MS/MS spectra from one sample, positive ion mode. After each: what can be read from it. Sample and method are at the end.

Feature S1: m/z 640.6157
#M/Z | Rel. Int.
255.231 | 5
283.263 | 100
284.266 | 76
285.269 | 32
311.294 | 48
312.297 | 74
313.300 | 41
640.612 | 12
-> Composition C40H80NO4+; not identified further. The selected precursor is its M+2 isotope peak. RT 799 s.

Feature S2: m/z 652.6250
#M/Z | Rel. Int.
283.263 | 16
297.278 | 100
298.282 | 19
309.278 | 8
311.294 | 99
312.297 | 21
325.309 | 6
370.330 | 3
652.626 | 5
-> Ion formula probably C41H82NO4+. RT 799 s.
Peak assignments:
283.263: C18H35O2+
297.278: C19H37O2+
309.278: C20H37O2+
311.294: C20H39O2+
325.309: C21H41O2+
652.626: precursor

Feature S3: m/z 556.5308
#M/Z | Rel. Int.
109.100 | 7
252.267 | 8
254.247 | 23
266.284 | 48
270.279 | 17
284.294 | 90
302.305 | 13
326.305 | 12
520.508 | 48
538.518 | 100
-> Probably Cer 34:0;O3, C34H69NO4, as [M+H]+. RT 802 s.
Peak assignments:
109.100: C8H13+
252.267: C17H34N+
254.247: C16H32NO+
266.284: C18H36N+
284.294: C18H38NO+
302.305: C18H40NO2+
326.305: C20H40NO2+
520.508: C34H66NO2+
538.518: C34H68NO3+

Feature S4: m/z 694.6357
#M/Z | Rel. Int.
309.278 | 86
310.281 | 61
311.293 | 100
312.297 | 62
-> Ion formula probably C43H84NO5+. RT 802 s.
Peak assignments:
309.278: C20H37O2+
311.293: C20H39O2+

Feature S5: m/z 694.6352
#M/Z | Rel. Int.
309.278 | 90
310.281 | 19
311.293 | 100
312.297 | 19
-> Ion formula probably C43H84NO5+. RT 804 s.
Structure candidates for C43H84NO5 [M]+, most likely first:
CCCCCCCCC=CCCCCCCCC(=O)OCC[N+](C)(CCO)CCOC(=O)CCCCCCCCCCCCCCCCC, p=0.48
none of these, p=0.52
Peak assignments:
309.278: C20H37O2+
311.293: C20H39O2+

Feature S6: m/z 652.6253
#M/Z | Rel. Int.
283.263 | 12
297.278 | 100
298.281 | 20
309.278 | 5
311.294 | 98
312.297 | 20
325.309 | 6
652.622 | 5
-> Ion formula probably C41H82NO4+. RT 814 s.
Peak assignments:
283.263: C18H35O2+
297.278: C19H37O2+
309.278: C20H37O2+
311.294: C20H39O2+
325.309: C21H41O2+
652.622: precursor

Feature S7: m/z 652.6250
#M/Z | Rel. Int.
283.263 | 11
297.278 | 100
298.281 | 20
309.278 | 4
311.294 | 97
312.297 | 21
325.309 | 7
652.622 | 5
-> Ion formula probably C41H82NO4+. RT 815 s.
Peak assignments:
283.263: C18H35O2+
297.278: C19H37O2+
309.278: C20H37O2+
311.294: C20H39O2+
325.309: C21H41O2+
652.622: precursor

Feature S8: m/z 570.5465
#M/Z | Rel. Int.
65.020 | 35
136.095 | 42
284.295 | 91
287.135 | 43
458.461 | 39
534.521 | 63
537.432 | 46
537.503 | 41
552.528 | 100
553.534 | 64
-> Composition C35H72NO4+; not identified further. RT 819 s.

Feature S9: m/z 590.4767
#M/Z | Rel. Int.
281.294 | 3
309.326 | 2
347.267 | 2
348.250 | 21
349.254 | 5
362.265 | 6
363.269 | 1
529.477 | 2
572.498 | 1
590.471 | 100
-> Ion formula probably C34H65NNaO5+. This scan alone may not settle the call. RT 826 s.
Structure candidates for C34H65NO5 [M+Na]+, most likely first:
CC(C)CCCCCCCCCCCC(=O)OC(CCCCCCCCCCCC(C)C)CC(=O)NCC(=O)O, p=0.28
none of these, p=0.72
Peak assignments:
348.250: C19H35NNaO3+
362.265: C20H37NNaO3+
590.471: precursor

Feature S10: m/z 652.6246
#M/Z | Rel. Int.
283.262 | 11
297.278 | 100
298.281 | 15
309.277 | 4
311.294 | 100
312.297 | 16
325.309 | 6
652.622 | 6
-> Ion formula probably C41H82NO4+. RT 828 s.
Peak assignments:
283.262: C18H35O2+
297.278: C19H37O2+
311.294: C20H39O2+
325.309: C21H41O2+
652.622: precursor

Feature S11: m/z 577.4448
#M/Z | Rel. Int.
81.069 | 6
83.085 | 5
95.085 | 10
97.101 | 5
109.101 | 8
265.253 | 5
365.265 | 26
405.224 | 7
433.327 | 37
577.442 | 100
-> Ion formula probably C33H62NaO6+. RT 830 s.
Peak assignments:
81.069: C6H9+
83.085: C6H11+
95.085: C7H11+
97.101: C7H13+
109.101: C8H13+
365.265: C20H38NaO4+
433.327: C25H46NaO4+
577.442: precursor

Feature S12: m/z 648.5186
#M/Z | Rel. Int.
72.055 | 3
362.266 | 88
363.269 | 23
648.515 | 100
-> Ion formula probably C37H71NNaO6+. RT 834 s.
Peak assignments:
362.266: C20H37NNaO3+
648.515: precursor

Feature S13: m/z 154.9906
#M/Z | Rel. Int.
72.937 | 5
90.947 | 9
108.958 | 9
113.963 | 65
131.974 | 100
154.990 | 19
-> Likely inorganic or metal-containing ion. RT 838 s.

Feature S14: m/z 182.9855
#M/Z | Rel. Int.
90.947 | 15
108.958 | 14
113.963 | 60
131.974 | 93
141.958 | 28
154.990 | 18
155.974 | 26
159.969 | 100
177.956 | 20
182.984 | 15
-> Likely inorganic or metal-containing ion. RT 838 s.

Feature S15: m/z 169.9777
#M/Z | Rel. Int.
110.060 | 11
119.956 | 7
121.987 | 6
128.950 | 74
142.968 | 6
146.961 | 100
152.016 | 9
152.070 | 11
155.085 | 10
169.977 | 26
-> Likely inorganic or metal-containing ion. RT 842 s.

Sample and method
Source given for the study: environmental samples
Acquired on: LTQ Orbitrap Elite
Study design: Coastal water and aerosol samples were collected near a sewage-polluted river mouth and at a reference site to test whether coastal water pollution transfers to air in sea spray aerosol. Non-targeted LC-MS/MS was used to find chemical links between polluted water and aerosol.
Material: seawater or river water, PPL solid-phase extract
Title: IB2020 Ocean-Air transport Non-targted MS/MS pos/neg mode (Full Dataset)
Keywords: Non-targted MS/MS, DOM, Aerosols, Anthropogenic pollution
